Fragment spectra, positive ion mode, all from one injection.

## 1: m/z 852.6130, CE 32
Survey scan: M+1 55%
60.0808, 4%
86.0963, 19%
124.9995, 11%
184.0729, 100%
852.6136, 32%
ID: Likely the lipid PC 40:5;O (C48H86NO9P, [M+H]+). (p = 0.74). Observed at 7.3 min.
Peaks:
  852.6136 C48H87NO9P+ precursor
  184.0729 C5H15NO4P+
  124.9995 C2H6O4P+
  86.0963 C5H12N+

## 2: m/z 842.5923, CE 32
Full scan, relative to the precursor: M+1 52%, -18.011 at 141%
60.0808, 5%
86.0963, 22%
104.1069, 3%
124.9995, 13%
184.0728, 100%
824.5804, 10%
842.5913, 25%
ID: Tentatively the lipid PC 38:4;O2 (C46H84NO10P, [M+H]+). (p = 0.68). Observed at 7.7 min.
Peaks:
  842.5913 C46H85NO10P+ precursor
  824.5804 C46H83NO9P+ loss of H2O
  184.0728 C5H15NO4P+
  124.9995 C2H6O4P+
  86.0963 C5H12N+
  60.0808 C3H10N+

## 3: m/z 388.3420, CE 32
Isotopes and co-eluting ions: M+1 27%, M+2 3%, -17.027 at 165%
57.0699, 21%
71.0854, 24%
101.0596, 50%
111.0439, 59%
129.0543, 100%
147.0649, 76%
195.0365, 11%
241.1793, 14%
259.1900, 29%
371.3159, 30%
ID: [M+NH4]+ of C22H42O4; best candidate, uncertain: Di(2-ethylhexyl) adipate, CCCCC(CC)COC(=O)CCCCC(=O)OCC(CC)CCCC. (p = 0.67). Observed at 7.2 min.
Candidates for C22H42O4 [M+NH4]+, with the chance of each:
  Di(2-ethylhexyl) adipate, CCCCC(CC)COC(=O)CCCCC(=O)OCC(CC)CCCC 67%
  Dioctyl adipate, CCCCCCCCOC(=O)CCCCC(=O)OCCCCCCCC 13%
  bis(6-methylheptyl) hexanedioate, CC(C)CCCCCOC(=O)CCCCC(=O)OCCCCCC(C)C 3%
  bis(2,2,4-trimethylpentyl) hexanedioate, CC(C)CC(C)(C)COC(=O)CCCCC(=O)OCC(C)(C)CC(C)C 3%
  none of these 14%
Peaks:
  371.3159 C22H43O4+ loss of NH3
  259.1900 C14H27O4+ loss of C8H19N
  147.0649 C6H11O4+
  129.0543 C6H9O3+
  111.0439 C6H7O2+
  101.0596 C5H9O2+
  71.0854 C5H11+
  57.0699 C4H9+

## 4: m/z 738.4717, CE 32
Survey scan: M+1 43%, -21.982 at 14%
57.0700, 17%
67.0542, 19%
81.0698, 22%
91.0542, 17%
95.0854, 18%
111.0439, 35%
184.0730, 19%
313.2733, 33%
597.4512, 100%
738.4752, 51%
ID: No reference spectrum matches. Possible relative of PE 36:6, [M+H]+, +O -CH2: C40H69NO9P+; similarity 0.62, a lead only. Formula candidates: C40H69NO9P+ 0.33. Neutral losses: C2H8NO4P to 597.4512. Small ions: 95.0854 C7H11+, 91.0542 C7H7+, 81.0698 C6H9+, 67.0542 C5H7+, 57.0700 C4H9+. Observed at 7.7 min.

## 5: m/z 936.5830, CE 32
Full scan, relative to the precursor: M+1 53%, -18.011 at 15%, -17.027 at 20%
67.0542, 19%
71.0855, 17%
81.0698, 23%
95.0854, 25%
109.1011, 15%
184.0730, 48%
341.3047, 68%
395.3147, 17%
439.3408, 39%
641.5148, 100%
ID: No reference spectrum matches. No confident formula. Small ions: 109.1011 C8H13+, 95.0854 C7H11+, 81.0698 C6H9+, 71.0855 C5H11+, 67.0542 C5H7+. Observed at 7.6 min.

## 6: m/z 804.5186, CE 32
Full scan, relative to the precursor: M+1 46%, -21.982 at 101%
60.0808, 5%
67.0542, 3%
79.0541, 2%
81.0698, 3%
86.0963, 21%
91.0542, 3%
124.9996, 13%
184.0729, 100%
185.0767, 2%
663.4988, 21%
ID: Best ion formula, uncertain: C43H76NNaO9P+. Another ion of the same compound would help confirm this. (p = 0.56). Observed at 7.4 min.
Peaks:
  86.0963 C5H12N+
  60.0808 C3H10N+

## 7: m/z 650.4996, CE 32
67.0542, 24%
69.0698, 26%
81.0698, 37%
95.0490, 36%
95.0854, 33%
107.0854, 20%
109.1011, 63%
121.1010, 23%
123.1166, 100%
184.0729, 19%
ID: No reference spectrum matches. Formula candidates: C38H68NO7+ 0.62. Under C38H68NO7+: main product ions: 109.1011 C8H13+, 107.0854 C8H11+, 95.0854 C7H11+, 95.0490 C6H7O+, 81.0698 C6H9+, 69.0698 C5H9+, 67.0542 C5H7+. The spectrum may be mixed. Observed at 7.6 min.

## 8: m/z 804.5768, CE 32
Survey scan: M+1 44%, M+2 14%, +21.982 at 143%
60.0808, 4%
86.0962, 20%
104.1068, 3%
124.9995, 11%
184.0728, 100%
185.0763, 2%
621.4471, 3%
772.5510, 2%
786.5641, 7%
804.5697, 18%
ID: Best ion formula, uncertain: C43H83NO10P+. (p = 0.63). Observed at 7.1 min.
Peaks:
  804.5697 C43H83NO10P+ precursor
  786.5641 C43H81NO9P+ loss of H2O
  184.0728 C5H15NO4P+
  124.9995 C2H6O4P+
  86.0962 C5H12N+
  60.0808 C3H10N+

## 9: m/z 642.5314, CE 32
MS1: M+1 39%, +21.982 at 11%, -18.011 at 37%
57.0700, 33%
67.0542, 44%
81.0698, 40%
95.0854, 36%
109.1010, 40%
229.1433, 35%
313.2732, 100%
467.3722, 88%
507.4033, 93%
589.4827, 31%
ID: Best ion formula, uncertain: C37H72NO7+. (p = 0.69). Observed at 7.7 min.
Peaks:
  589.4827 C37H65O5+ loss of 2 H2O + NH3
  467.3722 C28H51O5+ loss of C9H21NO2
  313.2732 C19H37O3+
  229.1433 C12H21O4+
  109.1010 C8H13+
  95.0854 C7H11+
  81.0698 C6H9+
  67.0542 C5H7+
  57.0700 C4H9+

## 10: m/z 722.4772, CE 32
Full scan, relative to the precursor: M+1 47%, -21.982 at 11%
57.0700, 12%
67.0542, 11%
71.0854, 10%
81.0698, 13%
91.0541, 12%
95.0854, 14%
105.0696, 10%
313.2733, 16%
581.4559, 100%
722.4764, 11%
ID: Best ion formula, uncertain: C40H69NO8P+. Class: Glycerophospholipids. (p = 0.83). Observed at 7.2 min.
Peaks:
  722.4764 C40H69NO8P+ precursor
  581.4559 C38H61O4+ loss of C2H8NO4P
  313.2733 C19H37O3+
  105.0696 C8H9+
  95.0854 C7H11+
  91.0541 C7H7+
  81.0698 C6H9+
  71.0854 C5H11+
  67.0542 C5H7+
  57.0700 C4H9+

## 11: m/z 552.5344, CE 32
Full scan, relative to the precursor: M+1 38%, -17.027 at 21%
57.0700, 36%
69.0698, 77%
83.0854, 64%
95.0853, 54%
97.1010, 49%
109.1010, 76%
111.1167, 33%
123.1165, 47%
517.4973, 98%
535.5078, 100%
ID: Best ion formula, uncertain: C35H70NO3+. (p = 0.68). Observed at 7.7 min.
Peaks:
  535.5078 C35H67O3+ loss of NH3
  517.4973 C35H65O2+ loss of H2O + NH3
  111.1167 C8H15+
  109.1010 C8H13+
  97.1010 C7H13+
  95.0853 C7H11+
  83.0854 C6H11+
  69.0698 C5H9+
  57.0700 C4H9+

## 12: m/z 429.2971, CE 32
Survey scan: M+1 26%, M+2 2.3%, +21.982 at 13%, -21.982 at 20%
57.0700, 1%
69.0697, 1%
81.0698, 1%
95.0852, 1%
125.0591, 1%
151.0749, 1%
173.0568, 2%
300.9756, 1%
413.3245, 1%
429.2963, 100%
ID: Best ion formula, uncertain: C25H42NaO4+. Another ion of the same compound would help confirm this. (p = 0.88). Observed at 7.1 min.
Peaks:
  429.2963 C25H42NaO4+ precursor
  173.0568 C9H10NaO2+
  151.0749 C9H11O2+
  125.0591 C7H9O2+
  95.0852 C7H11+
  81.0698 C6H9+
  69.0697 C5H9+
  57.0700 C4H9+

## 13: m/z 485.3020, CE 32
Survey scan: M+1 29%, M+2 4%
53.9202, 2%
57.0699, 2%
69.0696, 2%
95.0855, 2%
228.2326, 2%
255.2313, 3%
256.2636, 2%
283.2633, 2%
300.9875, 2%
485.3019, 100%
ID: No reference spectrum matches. Formula candidates: C28H41N2O5+ 0.15. Small ions: 95.0855 C7H11+, 69.0696 C5H9+, 57.0699 C4H9+. Observed at 7.8 min.

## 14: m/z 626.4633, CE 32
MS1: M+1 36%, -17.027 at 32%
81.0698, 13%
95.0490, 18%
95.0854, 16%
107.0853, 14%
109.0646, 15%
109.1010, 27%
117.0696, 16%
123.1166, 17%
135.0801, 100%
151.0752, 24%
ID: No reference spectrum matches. Formula candidates: C35H64NO8+ 0.63. Under C35H64NO8+: fragments: 151.0752 C9H11O2+, 135.0801 C9H11O+, 117.0696 C9H9+, 109.1010 C8H13+, 109.0646 C7H9O+, 107.0853 C8H11+, 95.0854 C7H11+, 95.0490 C6H7O+, 81.0698 C6H9+. Observed at 7.2 min.

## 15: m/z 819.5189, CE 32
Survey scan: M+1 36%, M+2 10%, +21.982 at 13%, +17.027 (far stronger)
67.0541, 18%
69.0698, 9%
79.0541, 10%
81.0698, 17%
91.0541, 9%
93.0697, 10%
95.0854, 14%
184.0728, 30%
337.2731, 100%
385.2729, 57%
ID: Best ion formula, uncertain: C46H76O10P+. Observed at 7.6 min.
Peaks:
  337.2731 C21H37O3+
  184.0728 C9H12O4+•
  95.0854 C7H11+
  93.0697 C7H9+
  91.0541 C7H7+
  81.0698 C6H9+
  79.0541 C6H7+
  69.0698 C5H9+
  67.0541 C5H7+

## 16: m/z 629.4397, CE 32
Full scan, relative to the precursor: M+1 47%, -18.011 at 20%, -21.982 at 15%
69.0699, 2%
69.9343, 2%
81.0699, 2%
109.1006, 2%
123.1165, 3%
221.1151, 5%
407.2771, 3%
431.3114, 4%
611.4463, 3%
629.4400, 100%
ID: Ion C36H62NaO7+, likely [M+Na]+ of C36H62O7; structure open. Another ion of the same compound would help confirm this. (p = 0.88). Observed at 7.7 min.
Peaks:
  629.4400 C36H62NaO7+ precursor
  431.3114 C25H44NaO4+ loss of C11H18O3
  221.1151 C11H18NaO3+
  109.1006 C8H13+
  81.0699 C6H9+
  69.0699 C5H9+

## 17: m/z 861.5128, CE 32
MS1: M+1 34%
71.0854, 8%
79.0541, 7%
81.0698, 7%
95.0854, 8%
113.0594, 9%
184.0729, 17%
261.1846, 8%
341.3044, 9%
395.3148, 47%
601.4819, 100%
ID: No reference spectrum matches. No confident formula. Small ions: 95.0854 C7H11+, 81.0698 C6H9+, 79.0541 C6H7+, 71.0854 C5H11+. Observed at 7.7 min.

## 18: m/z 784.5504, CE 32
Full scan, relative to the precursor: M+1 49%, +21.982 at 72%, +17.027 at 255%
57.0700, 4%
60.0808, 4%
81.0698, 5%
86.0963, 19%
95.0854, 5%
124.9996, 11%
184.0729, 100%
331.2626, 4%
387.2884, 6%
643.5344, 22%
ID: Best ion formula, uncertain: C43H79NO9P+. (p = 0.86). Observed at 7.7 min.
Peaks:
  387.2884 C25H39O3+
  331.2626 C22H35O2+
  184.0729 C5H15NO4P+
  124.9996 C2H6O4P+
  95.0854 C7H11+
  86.0963 C5H12N+
  81.0698 C6H9+
  60.0808 C3H10N+

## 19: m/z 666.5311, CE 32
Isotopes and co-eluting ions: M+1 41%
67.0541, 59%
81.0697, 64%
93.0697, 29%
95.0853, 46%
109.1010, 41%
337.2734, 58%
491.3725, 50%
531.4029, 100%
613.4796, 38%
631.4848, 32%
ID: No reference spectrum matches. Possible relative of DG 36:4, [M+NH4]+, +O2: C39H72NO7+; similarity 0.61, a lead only. Formula candidates: C39H72NO7+ 0.60. Under C39H72NO7+: assigned ions: 613.4796 C39H65O5+, 491.3725 C30H51O5+, 337.2734 C21H37O3+, 109.1010 C8H13+, 95.0853 C7H11+, 93.0697 C7H9+, 81.0697 C6H9+, 67.0541 C5H7+. Observed at 7.3 min.

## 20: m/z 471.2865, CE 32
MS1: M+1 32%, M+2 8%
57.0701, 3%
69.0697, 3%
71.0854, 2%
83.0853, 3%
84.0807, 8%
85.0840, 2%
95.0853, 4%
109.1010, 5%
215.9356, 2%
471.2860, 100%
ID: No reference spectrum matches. Formula candidates: C27H39N2O5+ 0.15. Small ions: 109.1010 C8H13+, 95.0853 C7H11+, 84.0807 C5H10N+, 83.0853 C6H11+, 71.0854 C5H11+, 69.0697 C5H9+, 57.0701 C4H9+. Observed at 7.7 min.

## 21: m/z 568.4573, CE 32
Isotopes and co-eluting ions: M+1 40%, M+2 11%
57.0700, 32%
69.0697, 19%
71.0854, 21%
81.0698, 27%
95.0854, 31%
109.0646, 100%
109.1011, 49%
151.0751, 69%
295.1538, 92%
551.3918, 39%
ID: Best ion formula, uncertain: C33H62NO6+. Observed at 7.6 min.
Peaks:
  295.1538 C16H23O5+
  151.0751 C9H11O2+
  109.1011 C8H13+
  109.0646 C7H9O+
  95.0854 C7H11+
  81.0698 C6H9+
  71.0854 C5H11+
  69.0697 C5H9+
  57.0700 C4H9+

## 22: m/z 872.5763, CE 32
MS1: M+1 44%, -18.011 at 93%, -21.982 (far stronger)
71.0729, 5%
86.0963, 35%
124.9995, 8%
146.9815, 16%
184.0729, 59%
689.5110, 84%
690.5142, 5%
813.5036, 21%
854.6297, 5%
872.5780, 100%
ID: Likely the lipid PC 40:6;O (C48H84NO9P, [M+Na]+). Another ion of the same compound would help confirm this. (p = 0.70). Observed at 7.7 min.
Peaks:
  872.5780 C48H84NNaO9P+ precursor
  813.5036 C45H75NaO9P+ loss of C3H9N
  146.9815 C2H5NaO4P+
  86.0963 C5H12N+

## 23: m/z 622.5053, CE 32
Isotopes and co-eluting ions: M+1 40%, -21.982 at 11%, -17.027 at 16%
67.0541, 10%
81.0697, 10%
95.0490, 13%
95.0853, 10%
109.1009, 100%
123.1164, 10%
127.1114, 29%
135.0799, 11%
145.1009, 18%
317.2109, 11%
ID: Best ion formula, uncertain: C37H68NO6+. Another ion of the same compound would help confirm this. (p = 0.82). Observed at 7.1 min.
Peaks:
  317.2109 C20H29O3+
  145.1009 C11H13+
  135.0799 C9H11O+
  127.1114 C8H15O+
  109.1009 C8H13+
  95.0853 C7H11+
  95.0490 C6H7O+
  81.0697 C6H9+
  67.0541 C5H7+

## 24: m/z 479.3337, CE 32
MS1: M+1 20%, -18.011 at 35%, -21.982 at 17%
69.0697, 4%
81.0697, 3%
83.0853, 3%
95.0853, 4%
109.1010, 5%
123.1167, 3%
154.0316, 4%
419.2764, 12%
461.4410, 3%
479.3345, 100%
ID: Best ion formula, uncertain: C26H48NaO6+. (p = 0.56). Observed at 7.1 min.
Peaks:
  479.3345 C26H48NaO6+ precursor
  419.2764 C23H40NaO5+ loss of C3H8O
  109.1010 C8H13+
  95.0853 C7H11+
  83.0853 C6H11+
  81.0697 C6H9+
  69.0697 C5H9+

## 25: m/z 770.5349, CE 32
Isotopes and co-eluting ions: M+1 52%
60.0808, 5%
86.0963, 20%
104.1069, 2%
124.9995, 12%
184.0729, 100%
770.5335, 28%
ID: Tentatively the lipid PC 34:4;O (C42H76NO9P, [M+H]+). (p = 0.69). Observed at 7.1 min.
Peaks:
  770.5335 C42H77NO9P+ precursor
  184.0729 C5H15NO4P+
  124.9995 C2H6O4P+
  86.0963 C5H12N+
  60.0808 C3H10N+

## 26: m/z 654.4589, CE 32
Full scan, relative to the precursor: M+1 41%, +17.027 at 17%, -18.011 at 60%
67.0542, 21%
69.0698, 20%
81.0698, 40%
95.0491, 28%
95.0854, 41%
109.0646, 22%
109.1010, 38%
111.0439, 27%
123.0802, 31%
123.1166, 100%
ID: Best ion formula, uncertain: C36H64NO9+. (p = 0.53). Observed at 7.6 min.
Peaks:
  111.0439 C6H7O2+
  109.1010 C8H13+
  109.0646 C7H9O+
  95.0854 C7H11+
  95.0491 C6H7O+
  81.0698 C6H9+
  69.0698 C5H9+
  67.0542 C5H7+

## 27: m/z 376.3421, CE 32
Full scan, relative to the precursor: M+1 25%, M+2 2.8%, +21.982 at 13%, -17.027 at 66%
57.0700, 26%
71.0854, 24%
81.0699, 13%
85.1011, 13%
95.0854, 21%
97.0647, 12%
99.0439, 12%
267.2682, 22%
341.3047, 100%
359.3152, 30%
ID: Likely the lipid MG 18:0 (C21H42O4, [M+NH4]+). (p = 0.80). Observed at 7.2 min.
Peaks:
  359.3152 C21H43O4+ loss of NH3
  341.3047 C21H41O3+ loss of H2O + NH3
  267.2682 C18H35O+ loss of C3H11NO3
  99.0439 C5H7O2+
  97.0647 C6H9O+
  95.0854 C7H11+
  85.1011 C6H13+
  81.0699 C6H9+
  71.0854 C5H11+
  57.0700 C4H9+

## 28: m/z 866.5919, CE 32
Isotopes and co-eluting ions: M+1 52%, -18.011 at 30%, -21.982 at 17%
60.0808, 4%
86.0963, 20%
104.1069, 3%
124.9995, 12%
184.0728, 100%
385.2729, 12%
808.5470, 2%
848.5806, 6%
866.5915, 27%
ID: Tentatively the lipid PC 40:6;O2 (C48H84NO10P, [M+H]+). (p = 0.69). Observed at 7.4 min.
Peaks:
  866.5915 C48H85NO10P+ precursor
  848.5806 C48H83NO9P+ loss of H2O
  184.0728 C5H15NO4P+
  124.9995 C2H6O4P+
  86.0963 C5H12N+

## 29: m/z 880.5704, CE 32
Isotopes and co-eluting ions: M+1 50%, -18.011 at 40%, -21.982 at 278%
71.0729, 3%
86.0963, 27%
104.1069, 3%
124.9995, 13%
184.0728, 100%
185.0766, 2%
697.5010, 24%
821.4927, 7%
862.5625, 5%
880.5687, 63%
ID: Best ion formula, uncertain: C46H84NNaO11P+. Class: Glycerophospholipids. Another ion of the same compound would help confirm this. (p = 0.77). Observed at 7.1 min.
Peaks:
  880.5687 C46H84NNaO11P+ precursor
  821.4927 C43H75NaO11P+ loss of C3H9N
  86.0963 C5H12N+

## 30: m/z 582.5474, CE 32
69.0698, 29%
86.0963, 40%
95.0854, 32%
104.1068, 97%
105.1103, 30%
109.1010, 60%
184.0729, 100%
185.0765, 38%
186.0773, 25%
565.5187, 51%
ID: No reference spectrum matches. No confident formula. Neutral losses: NH3 to 565.5187. Small ions: 109.1010 C8H13+, 104.1068 C5H14NO+, 95.0854 C7H11+, 86.0963 C5H12N+, 69.0698 C5H9+. The spectrum may be mixed. Observed at 7.6 min.

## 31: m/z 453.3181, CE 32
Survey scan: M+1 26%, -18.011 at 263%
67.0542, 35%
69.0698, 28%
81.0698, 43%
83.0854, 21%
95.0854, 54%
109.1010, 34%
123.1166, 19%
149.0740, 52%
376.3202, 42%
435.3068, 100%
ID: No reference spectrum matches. No confident formula. Neutral losses: H2O to 435.3068. Small ions: 109.1010 C8H13+, 95.0854 C7H11+, 83.0854 C6H11+, 81.0698 C6H9+, 69.0698 C5H9+, 67.0542 C5H7+. Observed at 7.1 min.

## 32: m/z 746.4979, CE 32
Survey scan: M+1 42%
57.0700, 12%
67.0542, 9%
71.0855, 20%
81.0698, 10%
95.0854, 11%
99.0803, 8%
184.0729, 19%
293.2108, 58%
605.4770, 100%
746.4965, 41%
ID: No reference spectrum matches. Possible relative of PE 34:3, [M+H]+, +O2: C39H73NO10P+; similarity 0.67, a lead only. Formula candidates: C39H73NO10P+ 0.75; C46H68NO7+ 0.19. Top candidate: [M+H]+ of C39H72NO10P. Under C39H73NO10P+: main product ions: 605.4770 C37H65O6+, 293.2108 C18H29O3+, 184.0729 C5H15NO4P+, 99.0803 C6H11O+, 95.0854 C7H11+, 81.0698 C6H9+, 71.0855 C5H11+, 67.0542 C5H7+, 57.0700 C4H9+. Neutral losses: C2H8NO4P to 605.4770. Observed at 7.2 min.

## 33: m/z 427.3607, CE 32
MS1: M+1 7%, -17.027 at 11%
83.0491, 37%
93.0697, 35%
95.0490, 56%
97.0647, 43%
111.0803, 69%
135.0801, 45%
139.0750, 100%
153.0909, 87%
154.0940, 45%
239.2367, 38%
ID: Ion C25H48NO4+, likely [M+NH4]+ of C25H44O4; structure open. What was isolated is the M+1 isotope of that ion. (p = 0.75). Observed at 7.2 min.

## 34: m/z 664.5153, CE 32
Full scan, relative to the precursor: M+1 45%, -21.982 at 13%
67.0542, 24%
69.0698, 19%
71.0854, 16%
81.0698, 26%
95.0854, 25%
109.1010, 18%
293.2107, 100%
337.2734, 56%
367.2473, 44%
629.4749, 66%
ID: Best ion formula, uncertain: C39H70NO7+. Observed at 7.4 min.
Peaks:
  629.4749 C39H65O6+ loss of H2O + NH3
  367.2473 C21H35O5+
  337.2734 C21H37O3+
  293.2107 C18H29O3+
  109.1010 C8H13+
  95.0854 C7H11+
  81.0698 C6H9+
  71.0854 C5H11+
  69.0698 C5H9+
  67.0542 C5H7+

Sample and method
Organism or sample type: Mus musculus
MS platform: Thermo Q Exactive HF hybrid Orbitrap
Material: liver
Medium: standard chow diet
Study: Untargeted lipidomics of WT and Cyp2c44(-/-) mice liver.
